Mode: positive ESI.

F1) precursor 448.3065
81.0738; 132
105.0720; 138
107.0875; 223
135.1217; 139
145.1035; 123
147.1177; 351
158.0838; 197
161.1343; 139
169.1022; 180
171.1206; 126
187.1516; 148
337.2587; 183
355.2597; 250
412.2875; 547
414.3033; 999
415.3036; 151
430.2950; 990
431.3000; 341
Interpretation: Likely formula C26H41NO5 ([M+H]+, ion C26H42NO5+). Retention time: 3.5 min.

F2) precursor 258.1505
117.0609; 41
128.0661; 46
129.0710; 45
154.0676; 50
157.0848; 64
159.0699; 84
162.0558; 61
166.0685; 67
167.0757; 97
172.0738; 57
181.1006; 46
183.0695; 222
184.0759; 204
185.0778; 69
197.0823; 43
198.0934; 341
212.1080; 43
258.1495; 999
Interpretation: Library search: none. No confident formula. Fragments with one fitting formula: 129.0710 C10H9+. Retention time: 3.6 min.

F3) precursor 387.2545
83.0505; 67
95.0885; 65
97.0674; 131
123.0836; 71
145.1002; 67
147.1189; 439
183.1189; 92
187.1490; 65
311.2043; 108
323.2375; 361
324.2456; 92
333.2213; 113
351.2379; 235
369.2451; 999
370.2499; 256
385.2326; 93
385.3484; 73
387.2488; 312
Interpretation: Composition C24H35O4+; not identified further. This scan alone may not settle the call. Retention time: 3.6 min.

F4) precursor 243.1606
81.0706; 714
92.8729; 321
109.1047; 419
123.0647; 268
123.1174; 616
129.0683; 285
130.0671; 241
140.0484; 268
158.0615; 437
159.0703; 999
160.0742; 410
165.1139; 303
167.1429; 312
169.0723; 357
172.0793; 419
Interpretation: Composition C13H23O4+; not identified further. This scan alone may not settle the call. Retention time: 3.6 min.

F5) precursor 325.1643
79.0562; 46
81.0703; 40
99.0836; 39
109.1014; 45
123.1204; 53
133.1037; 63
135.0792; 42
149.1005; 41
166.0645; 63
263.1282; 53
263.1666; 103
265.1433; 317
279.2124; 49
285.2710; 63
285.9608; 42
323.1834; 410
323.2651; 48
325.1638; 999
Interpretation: Ion formula probably C15H26NaO6+. This scan alone may not settle the call. Retention time: 3.6 min.

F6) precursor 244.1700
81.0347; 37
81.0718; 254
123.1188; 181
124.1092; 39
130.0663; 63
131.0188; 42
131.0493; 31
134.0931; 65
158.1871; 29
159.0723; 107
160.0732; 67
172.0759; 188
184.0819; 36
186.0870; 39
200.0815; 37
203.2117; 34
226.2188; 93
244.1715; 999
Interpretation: Composition C16H22NO+; not identified further. This scan alone may not settle the call. Retention time: 3.6 min.

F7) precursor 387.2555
97.0659; 157 <C6H9O+>
107.0855; 289 <C8H11+>
109.0659; 177 <C7H9O+>
115.0536; 213
119.0908; 177
121.1027; 180 <C9H13+>
125.0974; 191 <C8H13O+>
131.0857; 208 <C10H11+>
147.1177; 999 <C11H15+>
187.1561; 295
211.1490; 168 <C16H19+>
257.1948; 255
323.2401; 424 <C23H31O+ (loss of CH2O2 + H2O)>
324.2451; 168
351.2362; 205
353.2553; 166
369.2465; 384 <C24H33O3+ (loss of H2O)>
387.2560; 216 <C24H35O4+ precursor>
Interpretation: Composition C24H35O4+; not identified further. This scan alone may not settle the call. Retention time: 3.6 min.

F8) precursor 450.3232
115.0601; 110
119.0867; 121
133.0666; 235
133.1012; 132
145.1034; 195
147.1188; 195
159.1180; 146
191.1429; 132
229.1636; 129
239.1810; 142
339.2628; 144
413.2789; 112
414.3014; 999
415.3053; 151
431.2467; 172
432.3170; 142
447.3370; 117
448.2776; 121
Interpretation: Composition C26H44NO5+; not identified further. Retention time: 3.6 min.

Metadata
Species: Homo sapiens
Instrument: maXis
Study design: Fecal swab extracts from citizen-science participants were profiled by untargeted LC-MS/MS. The design compares people who reported no antibiotic use in the past year with those who used antibiotics recently.
Method: RP C18 LC-MS/MS positive, maXis qTOF
Extract: 90% ethanol
Material: feces (swab extract)
Data set: AMG 500 antibiotics 09222016
